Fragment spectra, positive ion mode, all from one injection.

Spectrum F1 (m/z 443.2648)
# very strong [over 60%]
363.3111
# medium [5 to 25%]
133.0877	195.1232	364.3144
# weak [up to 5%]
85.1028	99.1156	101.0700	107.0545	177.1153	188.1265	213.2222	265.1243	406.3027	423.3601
Ion formula probably C20H43O8S+. This ion alone may not settle the call. Observed at 6.0 min.
Assigned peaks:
- m/z 363.3111 C20H43O5+
- m/z 195.1232 C8H19O5+
- m/z 133.0877 C6H13O3+

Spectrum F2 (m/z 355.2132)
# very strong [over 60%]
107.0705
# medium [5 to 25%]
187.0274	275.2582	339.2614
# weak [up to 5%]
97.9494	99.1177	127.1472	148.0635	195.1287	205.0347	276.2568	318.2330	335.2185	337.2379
Tentatively 2-(2-dodecoxyethoxy)ethyl hydrogen sulfate, CCCCCCCCCCCCOCCOCCOS(=O)(=O)O or a related isomer (C16H34O6S, [M+H]+). Class: Organic sulfuric acids and derivatives. This scan alone may not settle the call. Observed at 5.9 min.
Assigned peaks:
- m/z 275.2582 C16H35O3+
- m/z 187.0274 C4H11O6S+
- m/z 127.1472 C9H19+
- m/z 107.0705 C4H11O3+
- m/z 99.1177 C7H15+
Candidates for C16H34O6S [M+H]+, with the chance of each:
- 0.68 2-(2-dodecoxyethoxy)ethyl hydrogen sulfate, CCCCCCCCCCCCOCCOCCOS(=O)(=O)O
- 0.32 other

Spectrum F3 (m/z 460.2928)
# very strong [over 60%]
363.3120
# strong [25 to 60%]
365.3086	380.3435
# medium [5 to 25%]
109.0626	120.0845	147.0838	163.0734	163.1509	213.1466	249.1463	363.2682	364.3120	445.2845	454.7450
The ion is C20H46NO8S+. This scan alone may not settle the call. Observed at 6.2 min.

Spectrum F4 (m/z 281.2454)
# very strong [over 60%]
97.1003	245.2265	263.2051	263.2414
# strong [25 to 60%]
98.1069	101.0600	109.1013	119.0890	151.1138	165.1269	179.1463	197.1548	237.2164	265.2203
Ion formula probably C18H33O2+. Much of the strong signal is not assigned to this ion. Observed at 6.2 min.

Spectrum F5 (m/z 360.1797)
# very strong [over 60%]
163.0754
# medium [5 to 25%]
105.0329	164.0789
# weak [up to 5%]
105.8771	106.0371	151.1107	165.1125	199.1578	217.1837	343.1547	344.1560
[M+NH4]+ of C20H22O5; best candidate, uncertain: Di(propylene glycol) dibenzoate, CC(COCC(C)OC(=O)c1ccccc1)OC(=O)c1ccccc1. Class: Benzene and substituted derivatives. Observed at 6.1 min.
Assigned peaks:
- m/z 163.0754 C10H11O2+
- m/z 105.0329 C7H5O+
Candidates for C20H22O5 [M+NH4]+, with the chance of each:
- 0.63 Di(propylene glycol) dibenzoate, CC(COCC(C)OC(=O)c1ccccc1)OC(=O)c1ccccc1
- 0.14 2-(2-benzoyloxypropoxy)propyl benzoate, CC(COC(=O)c1ccccc1)OCC(C)OC(=O)c1ccccc1
- 0.06 2-(1-benzoyloxypropan-2-yloxy)propyl benzoate, CC(COC(=O)c1ccccc1)OC(C)COC(=O)c1ccccc1
- 0.04 3-(3-benzoyloxypropoxy)propyl benzoate, O=C(OCCCOCCCOC(=O)c1ccccc1)c1ccccc1
- 0.13 other

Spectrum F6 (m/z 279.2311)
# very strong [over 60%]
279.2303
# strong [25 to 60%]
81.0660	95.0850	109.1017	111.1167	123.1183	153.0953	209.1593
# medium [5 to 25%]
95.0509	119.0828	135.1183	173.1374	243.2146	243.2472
The ion is C18H31O2+. Much of the strong signal is not assigned to this ion. Observed at 5.9 min.

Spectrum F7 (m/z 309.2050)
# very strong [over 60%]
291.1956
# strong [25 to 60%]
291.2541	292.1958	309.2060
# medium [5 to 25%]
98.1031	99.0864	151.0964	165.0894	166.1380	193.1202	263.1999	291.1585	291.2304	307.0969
Ion formula probably C18H29O4+. This scan alone may not settle the call. Observed at 5.8 min.
Assigned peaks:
- m/z 309.2060 C18H29O4+ precursor
- m/z 291.1956 C18H27O3+
- m/z 263.1999 C17H27O2+
- m/z 193.1202 C12H17O2+
- m/z 165.0894 C10H13O2+
- m/z 151.0964 C6H15O4+

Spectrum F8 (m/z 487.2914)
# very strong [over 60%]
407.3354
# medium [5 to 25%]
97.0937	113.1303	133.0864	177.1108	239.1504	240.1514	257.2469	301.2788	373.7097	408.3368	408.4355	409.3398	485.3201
Tentatively C12-alkyl-5-ethoxy-sulfate, CCCCCCCCCCCCOCCOCCOCCOCCOCCOS(=O)(=O)O or a related isomer (C22H46O9S, [M+H]+). Class: Organic sulfuric acids and derivatives. This scan alone may not settle the call. Observed at 6.1 min.
Assigned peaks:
- m/z 407.3354 C22H47O6+
- m/z 257.2469 C16H33O2+
- m/z 239.1504 C10H23O6+
- m/z 177.1108 C8H17O4+
- m/z 133.0864 C6H13O3+
Candidates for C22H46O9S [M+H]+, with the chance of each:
- 0.69 C12-alkyl-5-ethoxy-sulfate, CCCCCCCCCCCCOCCOCCOCCOCCOCCOS(=O)(=O)O
- 0.31 other

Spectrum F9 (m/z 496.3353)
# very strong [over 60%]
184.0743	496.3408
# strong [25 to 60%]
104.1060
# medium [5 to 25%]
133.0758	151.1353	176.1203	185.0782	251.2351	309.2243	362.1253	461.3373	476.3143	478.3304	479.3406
Ion formula probably C24H51NO7P+. Observed at 5.9 min.
Assigned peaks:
- m/z 496.3408 C24H51NO7P+ precursor
- m/z 478.3304 C24H49NO6P+
- m/z 251.2351 C17H31O+
- m/z 104.1060 C5H14NO+

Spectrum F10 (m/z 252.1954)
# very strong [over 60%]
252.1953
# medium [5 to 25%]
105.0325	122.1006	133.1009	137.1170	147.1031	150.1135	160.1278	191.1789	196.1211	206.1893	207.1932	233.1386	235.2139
Ion formula probably C15H26NO2+. Observed at 6.0 min.

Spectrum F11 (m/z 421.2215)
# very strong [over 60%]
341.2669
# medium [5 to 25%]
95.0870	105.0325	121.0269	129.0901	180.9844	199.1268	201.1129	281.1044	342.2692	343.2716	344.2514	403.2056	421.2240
Likely formula C18H38O7S ([M+Na]+, ion C18H38NaO7S+). Class: Organic sulfuric acids and derivatives. This scan alone may not settle the call. Observed at 6.0 min.
Assigned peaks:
- m/z 421.2240 C18H38NaO7S+ precursor
- m/z 341.2669 C18H38NaO4+
- m/z 281.1044 C11H21O6S+
- m/z 201.1129 C10H17O4+
- m/z 129.0901 C7H13O2+
- m/z 95.0870 C7H11+
Candidates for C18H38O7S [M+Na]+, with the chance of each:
- 0.41 2-[2-(2-dodecoxyethoxy)ethoxy]ethyl hydrogen sulfate, CCCCCCCCCCCCOCCOCCOCCOS(=O)(=O)O
- 0.59 other

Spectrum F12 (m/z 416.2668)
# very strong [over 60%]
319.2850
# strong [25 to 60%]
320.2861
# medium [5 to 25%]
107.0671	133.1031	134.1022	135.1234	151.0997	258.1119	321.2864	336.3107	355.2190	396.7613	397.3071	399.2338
Ion formula probably C18H42NO7S+. This scan alone may not settle the call. Observed at 6.0 min.
Assigned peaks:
- m/z 355.2190 C16H35O6S+
- m/z 319.2850 C18H39O4+

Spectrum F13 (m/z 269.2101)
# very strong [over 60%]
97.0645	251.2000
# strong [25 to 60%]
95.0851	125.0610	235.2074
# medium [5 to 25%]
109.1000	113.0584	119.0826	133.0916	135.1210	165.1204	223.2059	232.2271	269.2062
The ion is C16H29O3+. Observed at 6.2 min.

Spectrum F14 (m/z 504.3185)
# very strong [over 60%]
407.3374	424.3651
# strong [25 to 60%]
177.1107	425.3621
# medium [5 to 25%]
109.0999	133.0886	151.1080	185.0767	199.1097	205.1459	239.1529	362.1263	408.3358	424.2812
Ion formula probably C22H50NO9S+. This scan alone may not settle the call. Observed at 6.1 min.
Assigned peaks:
- m/z 408.3358 C21H46NO6+
- m/z 407.3374 C22H47O6+
- m/z 199.1097 C14H15O+
- m/z 177.1107 C8H17O4+
- m/z 109.0999 C8H13+

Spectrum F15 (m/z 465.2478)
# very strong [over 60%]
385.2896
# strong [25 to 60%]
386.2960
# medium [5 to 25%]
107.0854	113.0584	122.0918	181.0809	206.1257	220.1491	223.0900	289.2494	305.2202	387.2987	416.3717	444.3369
Tentatively CCCCCCCCCCCCOCCOCCOCCOCCOS(=O)(=O)O or a related isomer (C20H42O8S, [M+Na]+). Class: Organic sulfuric acids and derivatives. This ion alone may not settle the call. Observed at 6.2 min.
Assigned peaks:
- m/z 385.2896 C20H42NaO5+
- m/z 107.0854 C8H11+

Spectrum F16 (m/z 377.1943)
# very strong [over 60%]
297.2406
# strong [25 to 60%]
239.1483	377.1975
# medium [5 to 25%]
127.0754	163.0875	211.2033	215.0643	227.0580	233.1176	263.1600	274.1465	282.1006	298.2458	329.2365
Ion formula probably C16H34NaO6S+. This scan alone may not settle the call. Observed at 5.9 min.

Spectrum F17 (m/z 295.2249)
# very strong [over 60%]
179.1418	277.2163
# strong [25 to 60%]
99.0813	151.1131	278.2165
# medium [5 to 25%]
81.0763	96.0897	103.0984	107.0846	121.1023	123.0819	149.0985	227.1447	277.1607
Candidate ion formulas, none certain: C18H31O3+ (47% of fragment height). Assuming C18H31O3+: peaks explained: 277.2163 C18H29O2+, 179.1418 C12H19O+, 151.1131 C10H15O+, 123.0819 C8H11O+, 121.1023 C9H13+, 107.0846 C8H11+, 99.0813 C6H11O+. Mass differences fit H2O to 277.2163. Observed at 6.0 min.

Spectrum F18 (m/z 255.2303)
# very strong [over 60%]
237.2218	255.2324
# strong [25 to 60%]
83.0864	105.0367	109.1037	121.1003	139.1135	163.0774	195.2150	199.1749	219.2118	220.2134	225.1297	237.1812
Ion formula probably C16H31O2+. Much of the strong signal is not assigned to this ion. Observed at 5.8 min.

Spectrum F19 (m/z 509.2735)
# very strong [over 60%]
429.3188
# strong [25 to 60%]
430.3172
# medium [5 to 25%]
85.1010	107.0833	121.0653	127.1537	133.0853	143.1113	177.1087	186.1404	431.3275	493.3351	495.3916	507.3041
Tentatively C12-alkyl-5-ethoxy-sulfate, CCCCCCCCCCCCOCCOCCOCCOCCOCCOS(=O)(=O)O or a related isomer (C22H46O9S, [M+Na]+). Class: Organic sulfuric acids and derivatives. This ion alone may not settle the call. Observed at 6.2 min.
Assigned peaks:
- m/z 429.3188 C22H46NaO6+
- m/z 133.0853 C6H13O3+
- m/z 121.0653 C8H9O+
- m/z 85.1010 C6H13+

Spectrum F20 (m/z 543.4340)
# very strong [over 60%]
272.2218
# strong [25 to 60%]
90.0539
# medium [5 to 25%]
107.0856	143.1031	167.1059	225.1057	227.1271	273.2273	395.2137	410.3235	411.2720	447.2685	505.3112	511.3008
The ion is C30H59N2O6+. This scan alone may not settle the call. Observed at 5.8 min.
Assigned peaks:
- m/z 410.3235 C24H44NO4+
- m/z 272.2218 C15H30NO3+
- m/z 227.1271 C12H19O4+
- m/z 225.1057 C7H17N2O6+
- m/z 167.1059 C10H15O2+
- m/z 107.0856 C8H11+
- m/z 90.0539 C3H8NO2+

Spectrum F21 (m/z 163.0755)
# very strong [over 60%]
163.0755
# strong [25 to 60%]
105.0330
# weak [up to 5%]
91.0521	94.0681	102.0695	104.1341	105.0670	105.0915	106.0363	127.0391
The ion is C10H11O2+. This scan alone may not settle the call. Observed at 6.1 min.
Assigned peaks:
- m/z 163.0755 C10H11O2+ precursor
- m/z 105.0330 C7H5O+
Candidates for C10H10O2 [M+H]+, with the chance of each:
- 0.26 Benzoylacetone, CC(=O)CC(=O)c1ccccc1
- 0.18 Allyl benzoate, C=CCOC(=O)c1ccccc1
- 0.56 other

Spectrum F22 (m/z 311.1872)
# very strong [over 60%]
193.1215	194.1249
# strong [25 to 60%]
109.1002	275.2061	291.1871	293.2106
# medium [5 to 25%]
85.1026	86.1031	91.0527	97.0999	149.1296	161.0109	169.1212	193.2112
Ion formula probably C17H27O5+. The call may need more than this one scan. Much of the strong signal is not assigned to this ion. Observed at 5.8 min.

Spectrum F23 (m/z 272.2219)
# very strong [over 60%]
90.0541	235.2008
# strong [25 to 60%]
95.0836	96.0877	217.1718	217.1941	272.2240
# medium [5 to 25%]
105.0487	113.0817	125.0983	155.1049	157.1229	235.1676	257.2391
Ion formula probably C15H30NO3+. Much of the strong signal is not assigned to this ion. Observed at 5.8 min.

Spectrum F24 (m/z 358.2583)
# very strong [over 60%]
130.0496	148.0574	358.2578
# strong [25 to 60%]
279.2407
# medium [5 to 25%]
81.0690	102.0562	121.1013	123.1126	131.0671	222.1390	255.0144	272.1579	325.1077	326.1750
[M+H]+ of C19H35NO5; probably 2-(tetradecanoylamino)pentanedioic acid, CCCCCCCCCCCCCC(=O)NC(CCC(=O)O)C(=O)O or a near isomer. Much of the strong signal is not assigned to this ion. Observed at 5.9 min.

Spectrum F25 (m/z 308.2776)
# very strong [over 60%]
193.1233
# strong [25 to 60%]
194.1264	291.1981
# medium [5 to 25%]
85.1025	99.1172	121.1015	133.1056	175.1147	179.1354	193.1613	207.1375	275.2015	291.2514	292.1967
Ion formula probably C16H38NO4+. This ion alone may not settle the call. Much of the strong signal is not assigned to this ion. Observed at 5.7 min.

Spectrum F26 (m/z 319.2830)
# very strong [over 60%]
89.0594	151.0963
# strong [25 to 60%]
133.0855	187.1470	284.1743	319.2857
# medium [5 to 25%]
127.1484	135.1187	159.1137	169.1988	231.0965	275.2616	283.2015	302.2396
Likely formula C18H38O4 ([M+H]+, ion C18H39O4+). Observed at 6.0 min.

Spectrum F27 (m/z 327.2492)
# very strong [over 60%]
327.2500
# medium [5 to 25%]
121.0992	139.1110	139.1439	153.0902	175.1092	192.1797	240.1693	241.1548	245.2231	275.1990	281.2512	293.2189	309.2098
Ion formula probably C19H35O4+. This scan alone may not settle the call. Observed at 6.0 min.

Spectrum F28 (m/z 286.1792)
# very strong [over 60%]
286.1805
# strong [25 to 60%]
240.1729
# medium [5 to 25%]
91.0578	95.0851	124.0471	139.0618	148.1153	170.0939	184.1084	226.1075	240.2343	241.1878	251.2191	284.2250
Ion formula probably C18H24NO2+. Observed at 5.9 min.

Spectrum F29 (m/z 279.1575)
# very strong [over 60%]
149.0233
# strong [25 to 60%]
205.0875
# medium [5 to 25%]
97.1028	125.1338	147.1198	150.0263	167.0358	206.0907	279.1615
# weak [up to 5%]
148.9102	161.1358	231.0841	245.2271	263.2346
Likely formula C16H22O4 ([M+H]+, ion C16H23O4+). Class: Benzene and substituted derivatives. Observed at 6.3 min.
Assigned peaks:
- m/z 279.1615 C16H23O4+ precursor
- m/z 205.0875 C12H13O3+
- m/z 167.0358 C8H7O4+
- m/z 149.0233 C8H5O3+
- m/z 125.1338 C9H17+
- m/z 97.1028 C7H13+
Candidates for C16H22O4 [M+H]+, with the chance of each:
- 0.12 Dibutyl phthalate, CCCCOC(=O)c1ccccc1C(=O)OCCCC
- 0.88 other

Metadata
Organism: Homo sapiens
Acquired on: maXis
Material: skin swab, lower back
Time: Week 12
Clinical group: healthy
Method: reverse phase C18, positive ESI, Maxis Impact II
Project: Lululemon clothes study
